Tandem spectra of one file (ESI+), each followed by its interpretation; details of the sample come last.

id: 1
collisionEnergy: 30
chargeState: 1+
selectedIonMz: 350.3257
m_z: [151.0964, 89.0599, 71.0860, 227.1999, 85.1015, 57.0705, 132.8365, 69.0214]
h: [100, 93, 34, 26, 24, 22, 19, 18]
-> Assigned ions: 151.0964 C6H15O4+, 85.1015 C6H13+, 71.0860 C5H11+, 57.0705 C4H9+. Tentatively 2-[2-(2-tridecoxyethoxy)ethoxy]ethanol, CCCCCCCCCCCCCOCCOCCOCCO or a related isomer (C19H40O4, [M+NH4]+). Likely class: Organooxygen compounds. Eluted at 19.8 min.
Candidates for C19H40O4 [M+NH4]+, with the chance of each: 34% 2-[2-(2-tridecoxyethoxy)ethoxy]ethanol, CCCCCCCCCCCCCOCCOCCOCCO; 7% 2-[2-[2-(11-methyldodecoxy)ethoxy]ethoxy]ethanol, CC(C)CCCCCCCCCCOCCOCCOCCO; 59% other

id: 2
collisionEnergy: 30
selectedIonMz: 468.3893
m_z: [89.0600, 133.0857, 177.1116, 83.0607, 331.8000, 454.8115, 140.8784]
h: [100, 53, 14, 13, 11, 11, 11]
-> Ion C24H54NO7+, likely [M+NH4]+ of C24H50O7; structure open. Likely class: Organooxygen compounds. Eluted at 19.8 min.
Candidates for C24H50O7 [M+NH4]+, with the chance of each: 31% Hexaethylene glycol monododecyl ether, CCCCCCCCCCCCOCCOCCOCCOCCOCCOCCO; 69% other

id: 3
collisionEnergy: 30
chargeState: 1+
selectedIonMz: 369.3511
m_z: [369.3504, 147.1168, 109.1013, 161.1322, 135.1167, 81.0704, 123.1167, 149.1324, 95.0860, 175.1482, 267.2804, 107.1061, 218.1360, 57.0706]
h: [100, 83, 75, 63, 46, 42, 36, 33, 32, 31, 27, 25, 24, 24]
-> Fragment formulas: 147.1168 C11H15+, 109.1013 C8H13+. Tentatively 5-beta-cholestan-3-beta,6-beta-diol, CC(C)CCCC(C)C1CCC2C3CC(O)C4CC(O)CCC4(C)C3CCC12C or a related isomer (C27H48O2, [M+H-2H2O]+). Likely class: Steroids and steroid derivatives. Eluted at 19.8 min.

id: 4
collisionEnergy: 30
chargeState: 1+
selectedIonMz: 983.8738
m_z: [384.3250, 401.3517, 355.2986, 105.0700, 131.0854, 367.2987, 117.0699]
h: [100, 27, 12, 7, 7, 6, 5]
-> Low-mass fragments fit 131.0854 C10H11+, 105.0700 C8H9+. No confident formula. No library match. Eluted at 19.8 min.

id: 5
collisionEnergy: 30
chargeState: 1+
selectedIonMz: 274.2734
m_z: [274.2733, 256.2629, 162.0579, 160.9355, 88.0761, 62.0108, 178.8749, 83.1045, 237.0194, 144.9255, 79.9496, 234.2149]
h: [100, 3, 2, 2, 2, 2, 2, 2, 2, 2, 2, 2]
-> Neutral losses: H2O to 256.2629. Peaks explained: 256.2629 C16H34NO+, 88.0761 C4H10NO+. Ion formula probably C16H36NO2+. Eluted at 19.8 min.

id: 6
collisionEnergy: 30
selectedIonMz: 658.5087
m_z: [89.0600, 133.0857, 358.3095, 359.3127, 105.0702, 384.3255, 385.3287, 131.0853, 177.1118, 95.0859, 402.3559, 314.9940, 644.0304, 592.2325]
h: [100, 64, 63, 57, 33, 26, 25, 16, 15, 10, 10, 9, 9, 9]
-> Main product ions: 177.1118 C8H17O4+, 133.0857 C6H13O3+, 131.0853 C10H11+, 105.0702 C8H9+, 95.0859 C7H11+, 89.0600 C4H9O2+. Ion C33H72NO11+, likely [M+NH4]+ of C33H68O11; structure open. The spectrum may be mixed. Eluted at 19.8 min.
Candidates for C33H68O11 [M+NH4]+, with the chance of each: 29% C13-Alcohol-10-ethoxylate, CCCCCCCCCCCCCOCCOCCOCCOCCOCCOCCOCCOCCOCCOCCO; 71% other

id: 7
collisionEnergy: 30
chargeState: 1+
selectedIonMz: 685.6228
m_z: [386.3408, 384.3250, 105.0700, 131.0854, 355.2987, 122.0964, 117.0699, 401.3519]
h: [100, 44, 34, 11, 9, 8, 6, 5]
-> Main product ions: 131.0854 C10H11+, 105.0700 C8H9+. Ion formula probably C44H81N2O3+. Eluted at 19.9 min.

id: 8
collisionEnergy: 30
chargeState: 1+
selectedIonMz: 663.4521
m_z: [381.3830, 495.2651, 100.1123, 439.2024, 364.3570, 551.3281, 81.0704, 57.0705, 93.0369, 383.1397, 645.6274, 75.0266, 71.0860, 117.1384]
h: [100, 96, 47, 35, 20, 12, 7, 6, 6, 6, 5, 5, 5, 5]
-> Fragments: 551.3281 C34H48O4P+, 495.2651 C30H40O4P+, 439.2024 C26H32O4P+. Ion C42H64O4P+, likely [M+H]+ of C42H63O4P; structure open. Eluted at 19.9 min.

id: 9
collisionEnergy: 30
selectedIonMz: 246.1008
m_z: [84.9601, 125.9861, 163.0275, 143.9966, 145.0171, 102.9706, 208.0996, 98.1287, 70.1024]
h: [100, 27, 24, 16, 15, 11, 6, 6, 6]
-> Reads as calcium adduct ion (CaC9H20NO4+). Eluted at 19.9 min.

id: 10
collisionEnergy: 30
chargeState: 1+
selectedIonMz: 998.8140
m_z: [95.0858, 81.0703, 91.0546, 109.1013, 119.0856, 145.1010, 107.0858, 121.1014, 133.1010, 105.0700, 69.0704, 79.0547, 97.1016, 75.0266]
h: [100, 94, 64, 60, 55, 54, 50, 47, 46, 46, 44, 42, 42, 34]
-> Ion formula C65H108NO6+; adduct and structure open. Likely class: Glycerolipids. A better scan would help confirm this. Eluted at 19.9 min.

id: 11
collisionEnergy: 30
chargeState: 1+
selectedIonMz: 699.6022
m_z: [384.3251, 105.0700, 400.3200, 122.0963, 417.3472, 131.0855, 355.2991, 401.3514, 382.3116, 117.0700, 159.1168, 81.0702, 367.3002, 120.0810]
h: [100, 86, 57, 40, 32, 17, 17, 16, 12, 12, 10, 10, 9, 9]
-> Fragment formulas: 417.3472 C26H45N2O2+, 382.3116 C26H40NO+, 355.2991 C25H39O+, 131.0855 C10H11+, 122.0963 C8H12N+, 105.0700 C8H9+. Ion formula probably C44H79N2O4+. Eluted at 19.9 min.
Candidates for C44H78N2O4 [M+H]+, with the chance of each: 15% CCCCCCC(O)CC=CCCCCCCCC(=O)NCc1cccc(CNC(=O)CCCCCCCCCCC(O)CCCCCC)c1 (in silico); 85% other

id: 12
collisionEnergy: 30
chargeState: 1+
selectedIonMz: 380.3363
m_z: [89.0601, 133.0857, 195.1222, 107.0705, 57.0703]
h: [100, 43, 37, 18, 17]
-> Assigned ions: 195.1222 C8H19O5+, 107.0705 C4H11O3+, 57.0703 C4H9+. [M+NH4]+ of C20H42O5; probably 3,6,9,12-Tetraoxatetracosan-1-ol, CCCCCCCCCCCCOCCOCCOCCOCCO or a near isomer. Likely class: Organooxygen compounds. Eluted at 19.9 min.
Candidates for C20H42O5 [M+NH4]+, with the chance of each: 34% 3,6,9,12-Tetraoxatetracosan-1-ol, CCCCCCCCCCCCOCCOCCOCCOCCO; 9% 2-[2-[2-(2-dodecan-2-yloxyethoxy)ethoxy]ethoxy]ethanol, CCCCCCCCCCC(C)OCCOCCOCCOCCO; 6% 2-[2-[2-(2-dodecan-3-yloxyethoxy)ethoxy]ethoxy]ethanol, CCCCCCCCCC(CC)OCCOCCOCCOCCO; 51% other

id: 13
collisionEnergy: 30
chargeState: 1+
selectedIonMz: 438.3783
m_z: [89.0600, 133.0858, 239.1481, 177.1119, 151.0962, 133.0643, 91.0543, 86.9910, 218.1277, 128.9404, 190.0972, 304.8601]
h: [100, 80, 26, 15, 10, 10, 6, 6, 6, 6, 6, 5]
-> Fragment formulas: 151.0962 C6H15O4+, 133.0643 C9H9O+, 91.0543 C7H7+. Ion C23H52NO6+, likely [M+NH4]+ of C23H48O6; structure open. Likely class: Organooxygen compounds. Eluted at 19.9 min.
Candidates for C23H48O6 [M+NH4]+, with the chance of each: 13% 2-[2-[2-[2-(2-tridecoxyethoxy)ethoxy]ethoxy]ethoxy]ethanol, CCCCCCCCCCCCCOCCOCCOCCOCCOCCO; 8% CCCCCCCCCCCC(C)OCCOCCOCCOCCOCCO (in silico); 3% CCCCCCCC(CCCCC)OCCOCCOCCOCCOCCO; 76% other

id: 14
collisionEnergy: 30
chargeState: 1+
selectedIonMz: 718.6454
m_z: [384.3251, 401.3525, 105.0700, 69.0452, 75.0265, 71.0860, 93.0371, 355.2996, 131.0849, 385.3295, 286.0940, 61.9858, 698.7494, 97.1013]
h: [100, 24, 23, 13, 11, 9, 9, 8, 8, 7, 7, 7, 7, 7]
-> Low-mass fragments fit 105.0700 C8H9+, 97.1013 C7H13+, 71.0860 C5H11+, 69.0452 C3H5N2+. No confident formula. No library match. Eluted at 19.9 min.

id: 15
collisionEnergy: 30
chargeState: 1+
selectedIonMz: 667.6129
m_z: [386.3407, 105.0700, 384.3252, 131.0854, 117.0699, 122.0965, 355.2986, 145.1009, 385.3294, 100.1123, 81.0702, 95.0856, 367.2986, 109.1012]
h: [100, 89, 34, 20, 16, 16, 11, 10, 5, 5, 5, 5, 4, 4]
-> Low-mass fragments fit 145.1009 C11H13+, 131.0854 C10H11+, 122.0965 C8H12N+, 117.0699 C9H9+, 105.0700 C8H9+, 100.1123 C6H14N+. No confident formula. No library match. Eluted at 19.9 min.

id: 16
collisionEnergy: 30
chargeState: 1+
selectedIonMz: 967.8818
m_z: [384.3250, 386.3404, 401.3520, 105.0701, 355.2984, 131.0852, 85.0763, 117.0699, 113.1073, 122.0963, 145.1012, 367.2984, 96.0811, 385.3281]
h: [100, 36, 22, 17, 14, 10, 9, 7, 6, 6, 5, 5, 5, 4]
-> Low-mass fragments fit 145.1012 C11H13+, 131.0852 C10H11+, 122.0963 C8H12N+, 117.0699 C9H9+, 113.1073 C6H13N2+, 105.0701 C8H9+, 85.0763 C4H9N2+. No confident formula. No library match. Eluted at 19.9 min.

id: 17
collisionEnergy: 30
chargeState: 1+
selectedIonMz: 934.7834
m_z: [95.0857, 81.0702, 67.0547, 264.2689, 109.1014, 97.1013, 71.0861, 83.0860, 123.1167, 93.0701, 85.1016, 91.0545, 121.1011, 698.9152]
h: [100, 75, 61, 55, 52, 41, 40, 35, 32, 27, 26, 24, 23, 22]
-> Fragments: 95.0857 C7H11+, 81.0702 C6H9+. Ion formula probably C60H104NO6+. Eluted at 19.9 min.

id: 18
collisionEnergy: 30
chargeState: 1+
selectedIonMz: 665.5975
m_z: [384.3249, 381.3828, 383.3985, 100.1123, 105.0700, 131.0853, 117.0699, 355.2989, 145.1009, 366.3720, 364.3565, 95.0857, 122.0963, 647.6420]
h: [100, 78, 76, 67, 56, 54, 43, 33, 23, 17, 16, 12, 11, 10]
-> Low-mass fragments fit 145.1009 C11H13+, 131.0853 C10H11+, 122.0963 C8H12N+, 117.0699 C9H9+, 105.0700 C8H9+, 100.1123 C6H14N+, 95.0857 C7H11+. No confident formula. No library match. The spectrum may be mixed. Eluted at 19.9 min.

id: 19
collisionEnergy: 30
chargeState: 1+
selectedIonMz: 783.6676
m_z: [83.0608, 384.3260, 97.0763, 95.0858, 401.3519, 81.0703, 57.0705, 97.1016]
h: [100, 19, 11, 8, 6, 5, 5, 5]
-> Low-mass fragments fit 97.0763 C5H9N2+, 95.0858 C7H11+, 83.0608 C4H7N2+, 81.0703 C6H9+. No confident formula. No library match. Eluted at 19.9 min.

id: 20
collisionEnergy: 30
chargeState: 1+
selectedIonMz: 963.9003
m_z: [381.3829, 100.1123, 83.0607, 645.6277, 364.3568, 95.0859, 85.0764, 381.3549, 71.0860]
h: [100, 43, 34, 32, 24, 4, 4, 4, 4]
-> Low-mass fragments fit 100.1123 C6H14N+, 83.0607 C4H7N2+. No confident formula. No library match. The spectrum may be mixed. Eluted at 19.9 min.

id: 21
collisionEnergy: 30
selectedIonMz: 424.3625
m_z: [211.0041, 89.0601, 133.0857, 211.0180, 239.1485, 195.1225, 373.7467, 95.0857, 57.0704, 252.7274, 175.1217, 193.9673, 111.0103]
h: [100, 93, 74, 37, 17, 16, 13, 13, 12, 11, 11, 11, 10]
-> Ion formula C22H50NO6+; adduct and structure open. Likely class: Organooxygen compounds. Eluted at 19.9 min.

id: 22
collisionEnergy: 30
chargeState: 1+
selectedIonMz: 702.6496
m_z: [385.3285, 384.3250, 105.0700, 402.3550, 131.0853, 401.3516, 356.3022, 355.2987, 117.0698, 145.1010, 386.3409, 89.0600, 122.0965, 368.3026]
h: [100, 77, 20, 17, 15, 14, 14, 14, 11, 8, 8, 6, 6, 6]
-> Low-mass fragments fit 145.1010 C11H13+, 131.0853 C10H11+, 122.0965 C8H12N+, 117.0698 C9H9+, 105.0700 C8H9+, 89.0600 C4H9O2+. No confident formula. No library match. The spectrum may be mixed. Eluted at 19.9 min.

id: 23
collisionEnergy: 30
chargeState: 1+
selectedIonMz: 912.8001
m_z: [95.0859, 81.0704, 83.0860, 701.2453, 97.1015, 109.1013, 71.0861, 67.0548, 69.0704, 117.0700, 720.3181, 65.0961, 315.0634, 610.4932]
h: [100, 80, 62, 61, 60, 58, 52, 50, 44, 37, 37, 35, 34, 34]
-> Ion formula probably C58H106NO6+. Eluted at 19.9 min.

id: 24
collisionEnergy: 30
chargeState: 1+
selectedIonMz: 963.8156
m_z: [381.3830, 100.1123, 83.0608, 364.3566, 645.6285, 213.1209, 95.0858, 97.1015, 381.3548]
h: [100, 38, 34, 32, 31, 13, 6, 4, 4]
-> Low-mass fragments fit 100.1123 C6H14N+, 95.0858 C7H11+, 83.0608 C4H7N2+. No confident formula. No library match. The spectrum may be mixed. Eluted at 19.9 min.

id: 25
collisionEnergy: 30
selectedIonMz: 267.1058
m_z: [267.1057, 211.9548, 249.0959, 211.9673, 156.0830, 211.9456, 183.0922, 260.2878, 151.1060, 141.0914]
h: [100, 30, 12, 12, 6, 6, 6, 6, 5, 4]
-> Neutral losses: H2O to 249.0959. Low-mass fragments fit 141.0914 C8H13O2+. No confident formula. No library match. Eluted at 19.9 min.

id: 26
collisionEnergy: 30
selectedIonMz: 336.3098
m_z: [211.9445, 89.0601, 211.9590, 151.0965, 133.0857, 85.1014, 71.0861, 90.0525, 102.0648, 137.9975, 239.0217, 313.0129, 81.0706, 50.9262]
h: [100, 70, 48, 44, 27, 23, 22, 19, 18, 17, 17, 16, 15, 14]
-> Low-mass fragments fit 151.0965 C6H15O4+, 133.0857 C6H13O3+, 89.0601 C4H9O2+, 85.1014 C6H13+. No confident formula. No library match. Eluted at 19.9 min.

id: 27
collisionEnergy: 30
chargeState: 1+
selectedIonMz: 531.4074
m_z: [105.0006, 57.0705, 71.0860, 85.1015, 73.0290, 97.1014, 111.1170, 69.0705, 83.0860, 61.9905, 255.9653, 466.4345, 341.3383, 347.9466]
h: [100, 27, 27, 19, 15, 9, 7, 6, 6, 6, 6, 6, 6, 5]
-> Fragment formulas: 105.0006 C3H5O2S+, 57.0705 C4H9+. [M+H]+ of C30H58O5S; probably CCCCCCCCCCCCOC(=O)CCSCCC(=O)OCCCCCCC(O)CCCCC or a near isomer. Likely class: Carboxylic acids and derivatives. Eluted at 19.9 min.
Candidates for C30H58O5S [M+H]+, with the chance of each: 30% Didodecyl 3,3'-sulphinylbispropionate, CCCCCCCCCCCCOC(=O)CC[S+]([O-])CCC(=O)OCCCCCCCCCCCC; 5% CCCCCCCCCCCCOC(=O)CCSCCC(=O)OCCCCCCC(O)CCCCC; 4% CCCCCCCCCCCCOC(=O)CCSCC(O)C(=O)OCCCCCCCCCCCC; 3% CC(C)CCCCCCCCCOC(=O)CC[S+]([O-])CCC(=O)OCCCCCCCCCC(C)C (in silico); 3% CCCCCCCCCCCCOC(=O)CCSCCC(=O)OCCCCCCCCCCCCO (in silico); 55% other

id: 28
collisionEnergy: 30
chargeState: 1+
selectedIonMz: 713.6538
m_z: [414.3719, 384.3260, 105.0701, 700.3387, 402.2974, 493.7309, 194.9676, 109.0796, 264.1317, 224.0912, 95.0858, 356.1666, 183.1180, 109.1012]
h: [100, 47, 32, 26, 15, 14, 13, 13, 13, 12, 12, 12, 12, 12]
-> Low-mass fragments fit 109.1012 C8H13+, 105.0701 C8H9+, 95.0858 C7H11+. No confident formula. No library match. Eluted at 19.9 min.

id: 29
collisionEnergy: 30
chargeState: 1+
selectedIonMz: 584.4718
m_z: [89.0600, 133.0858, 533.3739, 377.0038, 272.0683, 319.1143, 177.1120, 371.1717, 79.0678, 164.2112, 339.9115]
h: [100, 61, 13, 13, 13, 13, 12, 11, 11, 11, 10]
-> Peaks explained: 177.1120 C8H17O4+, 133.0858 C6H13O3+, 89.0600 C4H9O2+. Tentatively CCCCCCCCCCCCCCOCCOCCOCCOCCOCCOCCOCCOCCO or a related isomer (C30H62O9, [M+NH4]+). Likely class: Organooxygen compounds. Eluted at 20.0 min.
Candidates for C30H62O9 [M+NH4]+, with the chance of each: 34% CCCCCCCCCCCCCCOCCOCCOCCOCCOCCOCCOCCOCCO; 66% other

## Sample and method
MS platform: Thermo Q Exactive HF-X Orbitrap
Method: reversed phase C30, polarity switching
Run type: pooled QC
Sample: material: Blood (plasma); chromatography: Reversed phase; Thermo Accucore C30 (150 x 2.1 mm, 2.6 µm); sec fraction: QC Pool
Study: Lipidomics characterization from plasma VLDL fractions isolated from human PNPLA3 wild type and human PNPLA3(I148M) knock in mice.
